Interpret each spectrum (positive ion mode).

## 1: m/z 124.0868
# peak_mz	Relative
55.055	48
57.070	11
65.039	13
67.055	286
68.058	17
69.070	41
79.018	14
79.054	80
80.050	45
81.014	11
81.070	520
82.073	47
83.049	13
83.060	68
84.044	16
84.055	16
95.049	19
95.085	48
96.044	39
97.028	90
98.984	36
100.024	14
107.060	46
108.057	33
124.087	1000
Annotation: Ion C6H10N3+, likely [M+H]+ of C6H9N3; structure open. Retention time: 6.4 min.

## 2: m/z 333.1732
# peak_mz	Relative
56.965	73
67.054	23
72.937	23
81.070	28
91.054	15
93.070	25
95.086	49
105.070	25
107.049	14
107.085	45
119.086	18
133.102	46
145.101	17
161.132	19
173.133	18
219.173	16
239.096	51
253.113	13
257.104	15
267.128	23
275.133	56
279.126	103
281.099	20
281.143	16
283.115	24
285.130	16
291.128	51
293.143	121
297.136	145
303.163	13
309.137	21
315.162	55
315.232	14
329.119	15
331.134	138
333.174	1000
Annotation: Reads as metal adduct ion. Retention time: 6.5 min.

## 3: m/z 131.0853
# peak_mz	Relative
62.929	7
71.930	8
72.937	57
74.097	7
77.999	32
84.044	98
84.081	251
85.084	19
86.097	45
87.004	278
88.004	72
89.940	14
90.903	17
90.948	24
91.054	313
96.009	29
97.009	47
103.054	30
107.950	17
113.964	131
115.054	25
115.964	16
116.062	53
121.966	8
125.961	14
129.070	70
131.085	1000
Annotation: Small ions: 129.070 C10H9+, 115.054 C9H7+, 103.054 C8H7+, 91.054 C7H7+. No formula scored well. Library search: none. Retention time: 6.5 min.

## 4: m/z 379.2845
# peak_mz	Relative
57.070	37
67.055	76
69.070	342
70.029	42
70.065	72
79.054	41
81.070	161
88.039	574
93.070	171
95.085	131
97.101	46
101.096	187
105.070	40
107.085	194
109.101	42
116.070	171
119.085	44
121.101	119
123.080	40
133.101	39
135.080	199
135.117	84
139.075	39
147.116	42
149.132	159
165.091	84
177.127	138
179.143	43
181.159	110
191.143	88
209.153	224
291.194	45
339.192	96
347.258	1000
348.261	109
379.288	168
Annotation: Ion C23H39O4+, likely [M+H]+ of C23H38O4; structure open. Retention time: 6.5 min.
Assigned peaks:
379.288: C23H39O4+ (precursor)
347.258: C22H35O3+ (CH4O lost)
291.194: C18H27O3+ (C5H12O lost)
209.153: C13H21O2+ (C10H18O2 lost)
191.143: C13H19O+ (C10H20O3 lost)
181.159: C12H21O+ (C11H18O3 lost)
179.143: C12H19O+
177.127: C12H17O+
165.091: C10H13O2+
149.132: C11H17+
147.116: C11H15+
135.117: C10H15+
135.080: C9H11O+
123.080: C8H11O+
121.101: C9H13+
119.085: C9H11+
109.101: C8H13+
107.085: C8H11+
101.096: C6H13O+
97.101: C7H13+
95.085: C7H11+
93.070: C7H9+
81.070: C6H9+
79.054: C6H7+
69.070: C5H9+
67.055: C5H7+

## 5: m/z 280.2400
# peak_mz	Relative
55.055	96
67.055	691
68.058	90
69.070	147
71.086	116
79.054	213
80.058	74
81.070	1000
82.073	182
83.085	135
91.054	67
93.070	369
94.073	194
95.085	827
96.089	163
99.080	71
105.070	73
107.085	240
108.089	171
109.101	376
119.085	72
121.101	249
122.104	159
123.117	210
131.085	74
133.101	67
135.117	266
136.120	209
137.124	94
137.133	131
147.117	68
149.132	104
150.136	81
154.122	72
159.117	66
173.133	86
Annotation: Best ion formula, uncertain: C16H35KN+. This ion alone may not settle the call. Retention time: 6.5 min.

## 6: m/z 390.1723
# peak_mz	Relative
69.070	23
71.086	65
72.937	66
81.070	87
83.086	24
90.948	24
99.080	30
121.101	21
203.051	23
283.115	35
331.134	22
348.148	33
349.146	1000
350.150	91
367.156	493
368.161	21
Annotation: Small ions: 81.070 C6H9+, 71.086 C5H11+. No formula scored well. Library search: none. Retention time: 6.5 min.

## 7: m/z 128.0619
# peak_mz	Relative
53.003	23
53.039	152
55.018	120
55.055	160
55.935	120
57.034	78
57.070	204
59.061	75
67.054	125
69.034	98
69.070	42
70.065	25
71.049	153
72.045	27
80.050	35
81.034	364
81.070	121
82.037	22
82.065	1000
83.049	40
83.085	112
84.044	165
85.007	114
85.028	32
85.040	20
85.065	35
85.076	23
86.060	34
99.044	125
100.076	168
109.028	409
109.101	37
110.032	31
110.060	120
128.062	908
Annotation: Small ions: 53.039 C4H5+. No formula scored well. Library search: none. Retention time: 6.5 min.

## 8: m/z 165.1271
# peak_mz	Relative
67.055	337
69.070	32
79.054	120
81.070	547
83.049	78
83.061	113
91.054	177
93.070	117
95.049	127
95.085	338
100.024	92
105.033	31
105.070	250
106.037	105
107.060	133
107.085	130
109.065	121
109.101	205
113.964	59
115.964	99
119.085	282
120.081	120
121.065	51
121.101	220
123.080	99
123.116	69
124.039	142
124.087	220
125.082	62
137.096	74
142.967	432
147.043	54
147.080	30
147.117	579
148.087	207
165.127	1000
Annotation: Precursor loses H2O to 147.117, C3H6 to 123.080, C2H6O to 119.085, C4H8 to 109.065. Small ions: 147.117 C11H15+, 137.096 C9H13O+, 124.087 C6H10N3+, 123.116 C9H15+, 123.080 C8H11O+, 121.101 C9H13+, 121.065 C8H9O+, 120.081 C8H10N+, 119.085 C9H11+, 109.101 C8H13+, 107.085 C8H11+, 107.060 C6H7N2+, 105.070 C8H9+, 95.085 C7H11+, 95.049 C6H7O+, 93.070 C7H9+, 91.054 C7H7+, 83.049 C5H7O+, 81.070 C6H9+, 79.054 C6H7+, 69.070 C5H9+, 67.055 C5H7+. No formula scored well. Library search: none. Retention time: 6.6 min.

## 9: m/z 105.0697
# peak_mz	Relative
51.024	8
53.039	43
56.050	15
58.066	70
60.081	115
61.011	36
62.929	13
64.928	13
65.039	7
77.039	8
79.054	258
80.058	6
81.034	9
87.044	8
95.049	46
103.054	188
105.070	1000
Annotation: The ion is C8H9+. Retention time: 6.6 min.

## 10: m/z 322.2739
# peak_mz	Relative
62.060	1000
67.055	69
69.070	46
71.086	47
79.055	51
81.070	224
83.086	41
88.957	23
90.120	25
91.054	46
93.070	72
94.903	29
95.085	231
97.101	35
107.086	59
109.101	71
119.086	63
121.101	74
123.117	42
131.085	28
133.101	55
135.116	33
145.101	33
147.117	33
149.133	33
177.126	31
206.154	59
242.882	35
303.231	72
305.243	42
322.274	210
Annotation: A weak lead: NAE 18:3, C20H35NO2, [M+H]+. Retention time: 6.6 min.
Assigned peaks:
322.274: C20H36NO2+ (precursor)
206.154: C13H20NO+ (C7H16O lost)
133.101: C10H13+ (C10H23NO2 lost)
123.117: C9H15+ (C11H21NO2 lost)
121.101: C9H13+
119.086: C9H11+
109.101: C8H13+
107.086: C8H11+
95.085: C7H11+
93.070: C7H9+
91.054: C7H7+
83.086: C6H11+
81.070: C6H9+
79.055: C6H7+
71.086: C5H11+
69.070: C5H9+
67.055: C5H7+
62.060: C2H8NO+

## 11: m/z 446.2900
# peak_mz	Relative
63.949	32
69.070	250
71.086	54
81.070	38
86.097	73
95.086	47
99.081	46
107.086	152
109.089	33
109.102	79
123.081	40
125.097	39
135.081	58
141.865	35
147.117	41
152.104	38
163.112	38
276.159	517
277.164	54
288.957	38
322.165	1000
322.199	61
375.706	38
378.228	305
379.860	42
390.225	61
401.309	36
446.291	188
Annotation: Precursor loses C5H8 to 378.228. Ranked ion formulas (unconfirmed): C26H40NO5+ 0.86. Under C26H40NO5+: peaks explained: 378.228 C21H32NO5+, 322.165 C17H24NO5+, 276.159 C16H22NO3+, 147.117 C11H15+, 135.081 C9H11O+, 123.081 C8H11O+, 109.102 C8H13+, 107.086 C8H11+, 99.081 C6H11O+, 95.086 C7H11+, 86.097 C5H12N+, 71.086 C5H11+, 69.070 C5H9+. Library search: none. Retention time: 6.6 min.

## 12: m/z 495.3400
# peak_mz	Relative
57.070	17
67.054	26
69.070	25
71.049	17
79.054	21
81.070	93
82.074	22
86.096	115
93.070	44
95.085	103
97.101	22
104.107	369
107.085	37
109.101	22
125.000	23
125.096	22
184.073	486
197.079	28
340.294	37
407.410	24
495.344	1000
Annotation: Small ions: 107.085 C8H11+, 104.107 C5H14NO+, 95.085 C7H11+, 93.070 C7H9+, 86.096 C5H12N+, 81.070 C6H9+, 69.070 C5H9+, 67.054 C5H7+. No formula scored well. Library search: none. Retention time: 6.6 min.

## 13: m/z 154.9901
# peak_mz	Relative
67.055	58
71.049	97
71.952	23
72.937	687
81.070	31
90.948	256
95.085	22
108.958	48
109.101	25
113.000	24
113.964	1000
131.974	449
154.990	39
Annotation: Reads as inorganic or metal-containing ion. Retention time: 6.6 min.

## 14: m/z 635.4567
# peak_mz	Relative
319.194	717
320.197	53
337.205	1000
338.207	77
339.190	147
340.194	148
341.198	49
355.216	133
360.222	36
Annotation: Best ion formula, uncertain: C33H64NO10+. What was isolated is the M+1 isotope of that ion. Retention time: 6.7 min.

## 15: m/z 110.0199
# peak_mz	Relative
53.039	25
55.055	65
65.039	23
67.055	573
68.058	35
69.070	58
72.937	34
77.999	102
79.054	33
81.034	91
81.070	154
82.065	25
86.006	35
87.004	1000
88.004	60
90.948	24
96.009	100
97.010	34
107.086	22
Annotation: No formula scored well. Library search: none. Retention time: 6.7 min.

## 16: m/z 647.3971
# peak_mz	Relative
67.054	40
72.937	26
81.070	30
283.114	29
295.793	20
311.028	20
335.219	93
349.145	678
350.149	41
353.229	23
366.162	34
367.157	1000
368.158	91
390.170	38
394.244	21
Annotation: No formula scored well. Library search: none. Retention time: 6.7 min.

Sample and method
Source given for the study: C57BL/6N
Acquired on: Q Exactive
Extract: methanol-water (1:1)
Material: control food
Method: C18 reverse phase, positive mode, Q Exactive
Latitude and longitude as deposited: 42.06 N, 87.67 W
Time: post stress
Project: ONR Primary - Stool
Keywords: sleep, GNPS, ONR, Stool, Metabolomics
